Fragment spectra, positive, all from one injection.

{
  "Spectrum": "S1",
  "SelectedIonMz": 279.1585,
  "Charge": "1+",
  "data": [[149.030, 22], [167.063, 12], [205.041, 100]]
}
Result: Ion formula probably C16H23O4+. A better scan would help confirm this. Some main peaks are unassigned, so the spectrum may be mixed. RT = 684 s

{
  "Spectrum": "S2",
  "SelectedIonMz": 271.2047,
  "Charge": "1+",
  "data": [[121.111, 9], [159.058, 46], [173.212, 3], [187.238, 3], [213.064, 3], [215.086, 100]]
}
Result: Ion formula C19H27O+; adduct and structure open. A better scan would help confirm this. Some main peaks are unassigned, so the spectrum may be mixed. RT = 735 s

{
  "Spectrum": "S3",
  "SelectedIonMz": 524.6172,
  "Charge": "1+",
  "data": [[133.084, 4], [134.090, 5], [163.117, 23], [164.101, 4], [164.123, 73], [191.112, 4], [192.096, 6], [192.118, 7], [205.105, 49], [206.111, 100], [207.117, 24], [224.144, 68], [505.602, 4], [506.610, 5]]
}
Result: Reads as inorganic or metal-containing ion. A better scan would help confirm this. (p = 0.74). RT = 711 s

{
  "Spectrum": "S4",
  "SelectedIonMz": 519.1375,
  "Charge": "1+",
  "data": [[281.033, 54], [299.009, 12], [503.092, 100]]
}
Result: Reads as siloxane background ion. A better scan would help confirm this. (p = 0.93). RT = 669 s

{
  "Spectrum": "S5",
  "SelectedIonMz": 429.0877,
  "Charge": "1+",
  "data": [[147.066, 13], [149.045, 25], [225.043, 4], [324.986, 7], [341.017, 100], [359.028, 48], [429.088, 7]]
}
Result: Reads as siloxane background ion. (p = 0.95). RT = 719 s

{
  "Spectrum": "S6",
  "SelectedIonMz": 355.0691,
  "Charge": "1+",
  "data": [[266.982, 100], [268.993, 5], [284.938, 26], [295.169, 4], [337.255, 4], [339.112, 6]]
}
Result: Reads as siloxane background ion. A better scan would help confirm this. (p = 0.93). RT = 710 s

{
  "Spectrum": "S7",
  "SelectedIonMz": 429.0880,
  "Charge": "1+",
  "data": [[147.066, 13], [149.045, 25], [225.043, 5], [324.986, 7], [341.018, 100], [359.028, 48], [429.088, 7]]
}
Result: Reads as siloxane background ion. (p = 0.95). RT = 745 s

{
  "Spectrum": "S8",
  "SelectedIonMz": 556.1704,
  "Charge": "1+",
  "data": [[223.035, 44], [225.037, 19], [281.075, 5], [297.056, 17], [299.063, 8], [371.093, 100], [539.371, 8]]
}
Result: Reads as siloxane background ion. A better scan would help confirm this. (p = 0.93). RT = 686 s

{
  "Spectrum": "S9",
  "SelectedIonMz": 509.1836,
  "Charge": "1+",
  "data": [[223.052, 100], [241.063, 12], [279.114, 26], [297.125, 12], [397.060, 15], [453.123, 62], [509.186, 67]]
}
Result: Reads as metal adduct ion. (p = 0.66). RT = 740 s

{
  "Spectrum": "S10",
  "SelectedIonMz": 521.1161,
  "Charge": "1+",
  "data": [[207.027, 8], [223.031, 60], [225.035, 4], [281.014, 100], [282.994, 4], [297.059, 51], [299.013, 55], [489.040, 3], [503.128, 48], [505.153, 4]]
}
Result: Reads as siloxane background ion. A better scan would help confirm this. (p = 0.93). RT = 743 s

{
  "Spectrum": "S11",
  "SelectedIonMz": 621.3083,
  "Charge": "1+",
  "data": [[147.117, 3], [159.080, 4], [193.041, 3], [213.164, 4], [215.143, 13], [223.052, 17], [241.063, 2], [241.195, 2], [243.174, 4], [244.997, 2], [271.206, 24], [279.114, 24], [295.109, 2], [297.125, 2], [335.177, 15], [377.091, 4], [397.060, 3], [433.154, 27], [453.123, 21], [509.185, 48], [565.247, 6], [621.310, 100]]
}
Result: C33H51O7P2+; most likely C33H50O7P2 as [M+H]+. No structure assigned. Class: Benzene and substituted derivatives. A better scan would help confirm this. (p = 0.89). RT = 737 s.
Ranked candidates for C33H50O7P2 [M+H]+: 0.29 CC(C)(C)c1ccc(OP2OCC3(CO2)COP(=O)(Oc2ccc(C(C)(C)C)cc2C(C)(C)C)OC3)c(C(C)(C)C)c1 | 0.03 CC(C)(C)c1ccc(OP2(=O)OCC3(CO2)COP(=O)(c2ccc(C(C)(C)C)cc2C(C)(C)C)OC3)c(C(C)(C)C)c1 (in silico) | 0.68 other
Assigned peaks: 147.117 C11H15+ | 159.080 C11H11O+ | 213.164 C16H21+ | 215.143 C15H19O+ | 241.195 C18H25+ | 243.174 C17H23O+ | 244.997 C5H11O7P2+ | 271.206 C19H27O+ | 377.091 C15H23O7P2+ | 397.060 C17H19O7P2+ | 433.154 C19H31O7P2+ | 453.123 C21H27O7P2+ | 509.185 C25H35O7P2+ | 565.247 C29H43O7P2+ loss of C4H8 | 621.310 precursor

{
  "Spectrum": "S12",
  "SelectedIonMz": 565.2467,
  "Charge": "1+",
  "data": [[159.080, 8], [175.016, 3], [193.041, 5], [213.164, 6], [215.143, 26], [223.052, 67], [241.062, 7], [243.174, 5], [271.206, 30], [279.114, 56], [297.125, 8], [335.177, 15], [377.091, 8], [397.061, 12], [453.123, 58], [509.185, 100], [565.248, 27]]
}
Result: Ion formula probably C29H43O7P2+. (p = 0.58). RT = 730 s.
Assigned peaks: 159.080 C11H11O+ | 213.164 C16H21+ | 215.143 C15H19O+ | 241.062 C11H14O4P+ | 243.174 C17H23O+ | 271.206 C19H27O+ | 377.091 C15H23O7P2+ | 397.061 C17H19O7P2+ | 453.123 C21H27O7P2+ | 509.185 C25H35O7P2+ loss of C4H8 | 565.248 precursor

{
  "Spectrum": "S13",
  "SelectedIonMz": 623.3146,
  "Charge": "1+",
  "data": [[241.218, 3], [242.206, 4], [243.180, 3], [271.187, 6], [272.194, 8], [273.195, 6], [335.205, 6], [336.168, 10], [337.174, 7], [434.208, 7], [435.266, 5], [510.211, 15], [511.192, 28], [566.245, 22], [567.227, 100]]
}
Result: Ion formula probably C33H51O7P2+. The selected precursor is its M+2 isotope peak. RT = 740 s

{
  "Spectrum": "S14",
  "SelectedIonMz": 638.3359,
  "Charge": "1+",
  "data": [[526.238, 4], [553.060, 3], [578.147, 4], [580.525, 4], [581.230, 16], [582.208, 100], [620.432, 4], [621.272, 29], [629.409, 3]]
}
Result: Ion formula probably C33H54NO7P2+. Another ion of the same compound would help confirm this. Some main peaks are unassigned, so the spectrum may be mixed. RT = 749 s

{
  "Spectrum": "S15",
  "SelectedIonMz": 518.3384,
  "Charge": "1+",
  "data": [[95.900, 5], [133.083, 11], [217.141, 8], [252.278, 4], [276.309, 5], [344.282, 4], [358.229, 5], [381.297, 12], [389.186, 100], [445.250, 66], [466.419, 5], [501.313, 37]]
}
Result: Ion formula probably C30H49NO4P+. Another ion of the same compound would help confirm this. (p = 0.60). RT = 686 s.
Assigned peaks: 389.186 C22H30O4P+ | 445.250 C26H38O4P+ loss of C4H11N | 501.313 C30H46O4P+ loss of NH3

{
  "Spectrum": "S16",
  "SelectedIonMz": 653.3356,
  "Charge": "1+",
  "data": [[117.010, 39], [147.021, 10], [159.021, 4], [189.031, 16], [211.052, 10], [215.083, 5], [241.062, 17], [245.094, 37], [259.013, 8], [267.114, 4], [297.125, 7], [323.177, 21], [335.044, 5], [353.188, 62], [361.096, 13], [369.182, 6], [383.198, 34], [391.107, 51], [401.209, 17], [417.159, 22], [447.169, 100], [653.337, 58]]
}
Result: Ion formula probably C34H55O8P2+. (p = 0.57). RT = 708 s.
Assigned peaks: 147.021 C5H8O3P+ | 189.031 C7H10O4P+ | 211.052 C10H12O3P+ | 215.083 C10H16O3P+ | 241.062 C11H14O4P+ | 245.094 C11H18O4P+ | 259.013 C6H13O7P2+ | 267.114 C14H20O3P+ | 361.096 C15H23O6P2+ | 369.182 C19H30O5P+ | 383.198 C20H32O5P+ | 391.107 C16H25O7P2+ | 447.169 C20H33O7P2+ | 653.337 precursor

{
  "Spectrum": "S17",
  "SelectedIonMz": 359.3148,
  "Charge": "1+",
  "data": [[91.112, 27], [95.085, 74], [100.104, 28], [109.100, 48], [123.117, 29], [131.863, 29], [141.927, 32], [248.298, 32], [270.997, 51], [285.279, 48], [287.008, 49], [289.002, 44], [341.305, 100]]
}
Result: Probably MG 18:0, C21H42O4, as [M+H]+. (p = 0.71). RT = 706 s.
Assigned peaks: 95.085 C7H11+ | 109.100 C8H13+ | 123.117 C9H15+ | 285.279 C18H37O2+ loss of C3H6O2 | 341.305 C21H41O3+ loss of H2O

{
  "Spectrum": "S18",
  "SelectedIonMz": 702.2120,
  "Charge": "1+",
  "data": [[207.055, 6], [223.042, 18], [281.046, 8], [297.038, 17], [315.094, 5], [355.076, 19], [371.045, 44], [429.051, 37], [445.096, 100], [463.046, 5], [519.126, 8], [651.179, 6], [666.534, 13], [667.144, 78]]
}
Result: Reads as siloxane background ion. A better scan would help confirm this. (p = 0.93). RT = 726 s

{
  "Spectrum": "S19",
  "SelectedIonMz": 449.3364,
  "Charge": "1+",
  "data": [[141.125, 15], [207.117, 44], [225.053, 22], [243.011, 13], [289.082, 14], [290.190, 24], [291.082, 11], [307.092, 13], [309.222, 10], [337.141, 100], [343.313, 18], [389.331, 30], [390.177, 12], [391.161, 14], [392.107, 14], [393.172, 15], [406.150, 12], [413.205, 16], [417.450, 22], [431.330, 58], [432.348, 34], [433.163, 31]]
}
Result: Ion formula probably C26H45N2O4+. A better scan would help confirm this. Some main peaks are unassigned, so the spectrum may be mixed. RT = 693 s

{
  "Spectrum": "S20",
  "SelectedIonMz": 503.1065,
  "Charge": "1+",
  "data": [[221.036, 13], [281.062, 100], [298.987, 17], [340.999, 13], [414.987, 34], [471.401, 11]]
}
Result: Reads as siloxane background ion. A better scan would help confirm this. (p = 0.93). RT = 673 s

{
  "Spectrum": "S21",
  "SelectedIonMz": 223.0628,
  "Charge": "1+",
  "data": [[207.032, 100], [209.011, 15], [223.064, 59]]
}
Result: Reads as siloxane background ion. A better scan would help confirm this. (p = 0.93). RT = 724 s

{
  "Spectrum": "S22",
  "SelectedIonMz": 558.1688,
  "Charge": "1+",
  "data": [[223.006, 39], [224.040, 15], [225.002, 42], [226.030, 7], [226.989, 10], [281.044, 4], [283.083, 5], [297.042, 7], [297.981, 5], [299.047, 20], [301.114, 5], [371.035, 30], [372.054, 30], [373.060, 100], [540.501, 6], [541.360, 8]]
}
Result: Reads as siloxane background ion. A better scan would help confirm this. (p = 0.93). RT = 681 s

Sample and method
MS platform: LTQ Velos ETD
Method: lipidomics LC-MS/MS positive mode
Run type: pooled QC
Project: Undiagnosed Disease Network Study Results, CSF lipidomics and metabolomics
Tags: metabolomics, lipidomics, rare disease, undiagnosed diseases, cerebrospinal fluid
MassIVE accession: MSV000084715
